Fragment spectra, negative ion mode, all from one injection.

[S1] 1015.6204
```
71.0138[0.114] = C3H3O2-
89.0245[0.100] = C3H5O3-
101.0243[0.128] = C4H5O3-
113.0242[0.054] = C5H5O3-
195.1395[0.112] = C12H19O2-
277.2174[0.187] = C18H29O2-
279.2332[0.563] = C18H31O2-
295.2280[1.000] = C18H31O3-
397.1353[0.349] = C15H25O12-
415.1464[0.080] = C15H27O13-
```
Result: Tentative composition C53H91O18-. Collision energy 27.5.

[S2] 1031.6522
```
89.0243[0.028]
101.0242[0.029]
152.9959[0.015]
161.0452[0.015]
253.0928[0.107] = C9H17O8-
279.2328[1.000] = C18H31O2-
280.2363[0.030]
281.2484[0.038]
282.2514[0.018]
509.2885[0.019]
```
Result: Tentative composition C54H95O18-. Collision energy 27.5.

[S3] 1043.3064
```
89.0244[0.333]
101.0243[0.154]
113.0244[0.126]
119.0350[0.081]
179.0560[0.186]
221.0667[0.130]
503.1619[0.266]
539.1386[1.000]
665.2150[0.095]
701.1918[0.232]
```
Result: Low-mass fragments fit 119.0350 C4H7O4-, 113.0244 C5H5O3-, 101.0243 C4H5O3-, 89.0244 C3H5O3-. No confident formula. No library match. Collision energy 27.5.

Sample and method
Study organism: Triticum aestivum
Instrument: Q Exactive
Project: Reference metabolome of Triticum aestivum, several tissues, redundant spectra removed
